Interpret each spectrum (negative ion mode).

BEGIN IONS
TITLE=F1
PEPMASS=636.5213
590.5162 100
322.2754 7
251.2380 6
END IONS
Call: Neutral losses: CH2O2 to 590.5162. Composition C38H70NO6-; not identified further. Class: Sphingolipids. Estimated probability 0.99.

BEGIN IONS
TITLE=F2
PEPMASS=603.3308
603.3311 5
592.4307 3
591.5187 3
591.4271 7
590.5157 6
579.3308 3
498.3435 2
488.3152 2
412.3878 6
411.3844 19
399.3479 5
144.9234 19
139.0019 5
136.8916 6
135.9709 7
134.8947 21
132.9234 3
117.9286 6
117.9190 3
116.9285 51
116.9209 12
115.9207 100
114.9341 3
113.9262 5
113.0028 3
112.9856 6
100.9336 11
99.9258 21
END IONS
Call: Composition C30H52O10P-; not identified further. This scan alone may not settle the call. Some main peaks are unassigned, so the spectrum may be mixed.

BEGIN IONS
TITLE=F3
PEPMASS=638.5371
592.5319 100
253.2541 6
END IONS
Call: Neutral losses: CH2O2 to 592.5319. Composition C38H72NO6-; not identified further. Estimated probability 1.00.

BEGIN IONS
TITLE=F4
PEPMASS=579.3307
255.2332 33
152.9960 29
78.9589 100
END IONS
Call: Likely the lipid PA 25:1;O2 (C28H53O10P, [M-H]-). Estimated probability 0.87.

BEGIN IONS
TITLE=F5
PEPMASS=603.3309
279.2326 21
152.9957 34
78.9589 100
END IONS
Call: Ion formula probably C30H52O10P-.

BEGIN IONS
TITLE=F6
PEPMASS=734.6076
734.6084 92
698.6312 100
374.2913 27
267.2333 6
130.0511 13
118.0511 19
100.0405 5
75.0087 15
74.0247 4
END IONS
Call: Neutral losses: HCl to 698.6312. Likely the lipid Cer 42:0;O5 (C42H85NO6, [M+Cl]-). Estimated probability 0.71.

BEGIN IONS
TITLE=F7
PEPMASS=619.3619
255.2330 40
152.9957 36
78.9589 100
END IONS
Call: Tentatively the lipid PA 28:2;O2 (C31H57O10P, [M-H]-). Estimated probability 0.67.

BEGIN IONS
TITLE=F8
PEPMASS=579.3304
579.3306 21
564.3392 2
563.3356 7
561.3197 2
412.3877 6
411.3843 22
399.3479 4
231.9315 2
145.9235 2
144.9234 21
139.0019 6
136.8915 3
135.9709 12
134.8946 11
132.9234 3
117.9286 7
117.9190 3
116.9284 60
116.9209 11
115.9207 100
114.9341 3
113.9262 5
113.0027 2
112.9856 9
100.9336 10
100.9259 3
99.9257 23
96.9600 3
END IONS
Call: Composition C28H52O10P-; not identified further. This scan alone may not settle the call. Some main peaks are unassigned, so the spectrum may be mixed.

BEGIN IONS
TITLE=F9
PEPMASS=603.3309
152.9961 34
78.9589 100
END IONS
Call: Ion formula probably C30H52O10P-.

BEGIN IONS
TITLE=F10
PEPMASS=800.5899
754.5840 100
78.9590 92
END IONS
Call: Neutral losses: CH2O2 to 754.5840. Ion formula probably C44H82NO11-. Estimated probability 0.72.

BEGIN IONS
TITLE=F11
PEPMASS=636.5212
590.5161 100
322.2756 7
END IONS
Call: Neutral losses: CH2O2 to 590.5161. Composition C38H70NO6-; not identified further. Estimated probability 0.99.

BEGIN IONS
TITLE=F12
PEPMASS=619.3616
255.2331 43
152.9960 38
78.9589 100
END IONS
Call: Tentatively the lipid PA 28:2;O2 (C31H57O10P, [M-H]-). Estimated probability 0.67.

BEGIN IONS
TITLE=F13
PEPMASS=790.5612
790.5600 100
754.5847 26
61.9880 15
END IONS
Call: Neutral losses: HCl to 754.5847. Ion formula probably C43H81ClNO9-. This scan alone may not settle the call. Estimated probability 0.77.

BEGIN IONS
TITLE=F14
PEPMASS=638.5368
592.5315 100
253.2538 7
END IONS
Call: Neutral losses: CH2O2 to 592.5315. Composition C38H72NO6-; not identified further. Estimated probability 1.00.

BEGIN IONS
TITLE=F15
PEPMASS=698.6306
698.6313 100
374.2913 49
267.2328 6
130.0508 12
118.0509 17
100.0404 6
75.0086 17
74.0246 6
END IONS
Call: Ion formula probably C42H84NO6-. Class: Sphingolipids. Estimated probability 0.86.

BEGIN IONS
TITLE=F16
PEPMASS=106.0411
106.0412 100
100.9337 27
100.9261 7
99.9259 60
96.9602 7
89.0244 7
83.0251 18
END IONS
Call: Composition C5H4N3-; not identified further. This scan alone may not settle the call. Some main peaks are unassigned, so the spectrum may be mixed.

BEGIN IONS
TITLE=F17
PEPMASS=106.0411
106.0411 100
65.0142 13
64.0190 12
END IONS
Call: Ion C5H4N3-, likely [M-H]- of C5H5N3; structure open. Estimated probability 0.98.
Ranked candidates for C5H5N3 [M-H]-: 6% 2-(1-aminoethylidene)propanedinitrile, CC(N)=C(C#N)C#N | 5% CC(CC#N)=NC#N (in silico) | 89% something else

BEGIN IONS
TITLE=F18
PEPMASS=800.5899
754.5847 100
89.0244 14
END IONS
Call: Neutral losses: CH2O2 to 754.5847. Composition C44H82NO11-; not identified further. Class: Sphingolipids. Estimated probability 0.95.

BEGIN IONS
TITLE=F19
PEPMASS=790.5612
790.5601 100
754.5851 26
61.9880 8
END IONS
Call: Neutral losses: HCl to 754.5851. Ion formula probably C43H81ClNO9-. This scan alone may not settle the call. Estimated probability 0.77.
